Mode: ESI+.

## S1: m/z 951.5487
mass 79.0545 | intensity 5 | annotation C6H7+
mass 81.0702 | intensity 12 | annotation C6H9+
mass 91.0544 | intensity 2
mass 93.0701 | intensity 8 | annotation C7H9+
mass 95.0857 | intensity 12 | annotation C7H11+
mass 107.0857 | intensity 4 | annotation C8H11+
mass 109.1014 | intensity 5 | annotation C8H13+
mass 119.0858 | intensity 2
mass 121.1014 | intensity 4 | annotation C9H13+
mass 135.1172 | intensity 2
mass 335.2585 | intensity 100 | annotation C21H35O3+
mass 476.2784 | intensity 4
Best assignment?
Probably LPE 18:3, C23H42NO7P, as [2M+H]+. This ion alone may not settle the call. Confidence 0.77. It comes off at 11.4 min.

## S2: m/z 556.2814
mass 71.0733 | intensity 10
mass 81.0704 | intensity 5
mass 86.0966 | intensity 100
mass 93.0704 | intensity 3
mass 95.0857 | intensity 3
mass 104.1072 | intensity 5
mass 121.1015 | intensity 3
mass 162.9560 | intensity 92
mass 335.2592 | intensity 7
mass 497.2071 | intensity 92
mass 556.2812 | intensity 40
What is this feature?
Mass differences fit C3H9N to 497.2071. Fragments with one fitting formula: 86.0966 C5H12N+, 81.0704 C6H9+. Candidate ion formulas, none certain: C26H48KNO7P+ (score 0.39, explains 100%). It comes off at 11.4 min.

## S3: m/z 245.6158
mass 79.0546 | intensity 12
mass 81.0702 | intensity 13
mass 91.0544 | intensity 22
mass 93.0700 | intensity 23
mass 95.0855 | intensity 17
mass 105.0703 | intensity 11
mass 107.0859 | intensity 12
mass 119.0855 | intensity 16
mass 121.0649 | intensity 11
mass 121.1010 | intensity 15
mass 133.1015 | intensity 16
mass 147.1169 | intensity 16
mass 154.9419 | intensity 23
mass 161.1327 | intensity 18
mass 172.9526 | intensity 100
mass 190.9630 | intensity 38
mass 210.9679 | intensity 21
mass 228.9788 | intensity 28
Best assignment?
Unknown. It comes off at 11.6 min.

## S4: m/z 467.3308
mass 203.0861 | intensity 13 | annotation C16H11+
mass 215.0861 | intensity 22 | annotation C17H11+
mass 217.1018 | intensity 13 | annotation C17H13+
mass 227.0856 | intensity 10 | annotation C18H11+
mass 228.0941 | intensity 16 | annotation C18H12+•
mass 229.1015 | intensity 21 | annotation C18H13+
mass 239.0860 | intensity 16 | annotation C19H11+
mass 240.0940 | intensity 14 | annotation C19H12+•
mass 241.1017 | intensity 29 | annotation C19H13+
mass 243.1171 | intensity 17 | annotation C19H15+
mass 253.1015 | intensity 21 | annotation C20H13+
mass 255.1167 | intensity 24 | annotation C20H15+
mass 267.1178 | intensity 15 | annotation C21H15+
mass 269.0975 | intensity 11 | annotation C20H13O+
mass 269.1308 | intensity 10
mass 283.1118 | intensity 12 | annotation C21H15O+
mass 369.2216 | intensity 15 | annotation C27H29O+
mass 467.3314 | intensity 100 | annotation C34H43O+ (precursor)
What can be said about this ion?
Ion formula probably C34H43O+. Confidence 0.68. It comes off at 12.1 min.

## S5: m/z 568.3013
mass 79.0545 | intensity 4 | annotation C6H7+
mass 81.0701 | intensity 8 | annotation C6H9+
mass 93.0699 | intensity 5 | annotation C7H9+
mass 95.0857 | intensity 8 | annotation C7H11+
mass 107.0857 | intensity 3
mass 109.1013 | intensity 3
mass 114.0913 | intensity 4
mass 120.9663 | intensity 35
mass 121.1015 | intensity 3
mass 136.0735 | intensity 45 | annotation C6H11NNaO+
mass 154.0841 | intensity 2
mass 216.0405 | intensity 5 | annotation C6H12NNaO4P+
mass 234.0505 | intensity 100 | annotation C6H14NNaO5P+
mass 311.2582 | intensity 3
mass 335.2581 | intensity 14 | annotation C21H35O3+
mass 357.2416 | intensity 4
mass 455.2178 | intensity 16 | annotation C21H37NaO7P+
mass 568.3015 | intensity 5 | annotation C27H48NNaO8P+ (precursor)
Best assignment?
Probably PE 22:3, C27H48NO8P, as [M+Na]+. This ion alone may not settle the call. Confidence 0.72. It comes off at 11.7 min.

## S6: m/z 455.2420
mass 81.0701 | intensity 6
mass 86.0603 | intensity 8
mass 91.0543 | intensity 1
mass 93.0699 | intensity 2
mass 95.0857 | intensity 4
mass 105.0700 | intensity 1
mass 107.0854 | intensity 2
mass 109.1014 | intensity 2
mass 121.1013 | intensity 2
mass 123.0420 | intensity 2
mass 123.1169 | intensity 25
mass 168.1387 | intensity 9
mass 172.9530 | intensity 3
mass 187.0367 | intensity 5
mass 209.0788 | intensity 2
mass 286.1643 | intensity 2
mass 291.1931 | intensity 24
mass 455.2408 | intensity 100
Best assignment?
Fragments with one fitting formula: 168.1387 C10H18NO+, 123.1169 C9H15+, 121.1013 C9H13+, 109.1014 C8H13+, 107.0854 C8H11+, 95.0857 C7H11+, 93.0699 C7H9+, 86.0603 C4H8NO+, 81.0701 C6H9+. It comes off at 11.9 min.

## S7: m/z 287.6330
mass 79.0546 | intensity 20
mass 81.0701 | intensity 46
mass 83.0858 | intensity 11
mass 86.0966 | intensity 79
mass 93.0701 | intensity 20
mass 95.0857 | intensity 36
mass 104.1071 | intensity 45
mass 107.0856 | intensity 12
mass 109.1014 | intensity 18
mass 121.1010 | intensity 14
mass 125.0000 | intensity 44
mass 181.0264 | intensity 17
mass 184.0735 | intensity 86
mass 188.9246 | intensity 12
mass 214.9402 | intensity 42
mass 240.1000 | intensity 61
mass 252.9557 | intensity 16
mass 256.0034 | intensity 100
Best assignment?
Fragments with one fitting formula: 86.0966 C5H12N+, 83.0858 C6H11+, 81.0701 C6H9+, 79.0546 C6H7+. It comes off at 12.2 min.

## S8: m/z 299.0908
mass 137.0235 | intensity 4
mass 179.0341 | intensity 100 | annotation C9H7O4+
mass 197.0446 | intensity 23 | annotation C9H9O5+
mass 205.0500 | intensity 2
mass 299.0911 | intensity 15 | annotation C17H15O5+ (precursor)
Which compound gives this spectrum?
Ion formula probably C17H15O5+. Confidence 0.51. It comes off at 12.0 min.

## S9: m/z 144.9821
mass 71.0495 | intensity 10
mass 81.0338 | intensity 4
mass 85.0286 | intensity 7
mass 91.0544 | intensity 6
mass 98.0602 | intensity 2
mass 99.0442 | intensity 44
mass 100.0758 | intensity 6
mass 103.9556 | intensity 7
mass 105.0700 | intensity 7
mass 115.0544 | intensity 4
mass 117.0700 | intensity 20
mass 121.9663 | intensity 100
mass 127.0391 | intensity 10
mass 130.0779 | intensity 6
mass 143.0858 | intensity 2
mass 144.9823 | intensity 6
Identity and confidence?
Likely inorganic or metal-containing ion. This scan alone may not settle the call. Confidence 0.78. It comes off at 12.1 min.

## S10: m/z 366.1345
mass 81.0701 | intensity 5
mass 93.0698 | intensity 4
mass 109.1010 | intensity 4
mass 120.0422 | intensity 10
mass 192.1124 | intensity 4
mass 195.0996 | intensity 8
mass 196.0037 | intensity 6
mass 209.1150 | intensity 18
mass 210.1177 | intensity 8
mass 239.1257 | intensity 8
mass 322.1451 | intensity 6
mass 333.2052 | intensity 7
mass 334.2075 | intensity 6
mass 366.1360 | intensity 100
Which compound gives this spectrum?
Mass differences fit CO2 to 322.1451. Fragments with one fitting formula: 109.1010 C8H13+, 93.0698 C7H9+, 81.0701 C6H9+. It comes off at 11.9 min.

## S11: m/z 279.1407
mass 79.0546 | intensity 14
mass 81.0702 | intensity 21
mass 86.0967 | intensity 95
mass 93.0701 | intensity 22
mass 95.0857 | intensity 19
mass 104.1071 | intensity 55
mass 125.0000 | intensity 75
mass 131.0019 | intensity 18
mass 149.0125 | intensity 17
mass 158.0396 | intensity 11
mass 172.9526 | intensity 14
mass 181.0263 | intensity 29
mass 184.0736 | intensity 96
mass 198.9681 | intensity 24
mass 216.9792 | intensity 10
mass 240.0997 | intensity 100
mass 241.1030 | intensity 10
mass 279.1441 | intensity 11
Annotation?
Fragments with one fitting formula: 95.0857 C7H11+, 93.0701 C7H9+, 81.0702 C6H9+, 79.0546 C6H7+. It comes off at 11.4 min.

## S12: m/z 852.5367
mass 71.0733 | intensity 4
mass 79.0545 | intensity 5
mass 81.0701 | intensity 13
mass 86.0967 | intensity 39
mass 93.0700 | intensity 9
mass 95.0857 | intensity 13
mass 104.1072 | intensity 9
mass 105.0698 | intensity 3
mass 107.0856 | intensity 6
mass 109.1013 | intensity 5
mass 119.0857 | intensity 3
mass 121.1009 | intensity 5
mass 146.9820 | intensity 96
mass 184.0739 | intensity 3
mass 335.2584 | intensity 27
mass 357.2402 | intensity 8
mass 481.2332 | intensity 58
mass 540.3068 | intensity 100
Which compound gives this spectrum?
Fragments with one fitting formula: 121.1009 C9H13+, 109.1013 C8H13+, 107.0856 C8H11+, 104.1072 C5H14NO+, 95.0857 C7H11+, 93.0700 C7H9+, 86.0967 C5H12N+, 81.0701 C6H9+, 79.0545 C6H7+. It comes off at 11.4 min.

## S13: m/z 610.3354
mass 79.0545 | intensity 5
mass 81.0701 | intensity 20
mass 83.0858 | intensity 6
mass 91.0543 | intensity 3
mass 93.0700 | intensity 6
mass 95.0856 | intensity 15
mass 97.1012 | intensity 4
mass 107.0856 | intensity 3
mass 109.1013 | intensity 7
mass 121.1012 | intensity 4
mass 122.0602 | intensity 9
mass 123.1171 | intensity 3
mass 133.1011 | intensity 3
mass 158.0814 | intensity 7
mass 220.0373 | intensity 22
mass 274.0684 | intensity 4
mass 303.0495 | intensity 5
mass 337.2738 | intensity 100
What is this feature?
Fragments with one fitting formula: 158.0814 C7H12NO3+, 122.0602 C7H8NO+, 109.1013 C8H13+, 95.0856 C7H11+, 93.0700 C7H9+, 83.0858 C6H11+, 81.0701 C6H9+. Candidate ion formulas, none certain: C33H49NNaO8+ (score 0.10, explains 97%). It comes off at 11.8 min.

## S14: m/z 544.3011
mass 81.0701 | intensity 7 | annotation C6H9+
mass 83.0858 | intensity 5 | annotation C6H11+
mass 86.0966 | intensity 4
mass 93.0699 | intensity 3
mass 95.0856 | intensity 6 | annotation C7H11+
mass 97.1012 | intensity 3
mass 114.0914 | intensity 5 | annotation C6H12NO+
mass 120.9662 | intensity 33
mass 121.1012 | intensity 4 | annotation C9H13+
mass 136.0734 | intensity 49 | annotation C6H11NNaO+
mass 146.9818 | intensity 7 | annotation C2H5NaO4P+
mass 154.0841 | intensity 4
mass 184.0737 | intensity 4
mass 216.0399 | intensity 4
mass 234.0504 | intensity 100 | annotation C6H14NNaO5P+
mass 311.2576 | intensity 20 | annotation C19H35O3+
mass 431.2174 | intensity 15 | annotation C19H37NaO7P+
mass 544.3025 | intensity 5 | annotation C25H48NNaO8P+ (precursor)
Which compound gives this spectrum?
Probably PC 17:1, C25H48NO8P, as [M+Na]+. This ion alone may not settle the call. Confidence 0.84. It comes off at 11.9 min.

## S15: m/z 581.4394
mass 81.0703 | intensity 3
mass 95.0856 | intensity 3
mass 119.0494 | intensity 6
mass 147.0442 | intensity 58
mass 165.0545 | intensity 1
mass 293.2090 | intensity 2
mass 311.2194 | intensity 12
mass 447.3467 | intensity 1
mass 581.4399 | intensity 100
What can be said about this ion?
Fragments with one fitting formula: 95.0856 C7H11+. Candidate ion formulas, none certain: C32H62NaO7+ (score 0.28, explains 91%). It comes off at 12.5 min.

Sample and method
Sample origin: Solanum lycopersicum
MS platform: Q Exactive
Study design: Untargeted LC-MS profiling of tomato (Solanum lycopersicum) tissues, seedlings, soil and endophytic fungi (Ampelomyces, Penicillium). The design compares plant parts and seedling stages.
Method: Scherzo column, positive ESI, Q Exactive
Extract: methanol-water (1:1)
Material: Locular Tissue
Data set: Tomato Endophyte Positive Mode
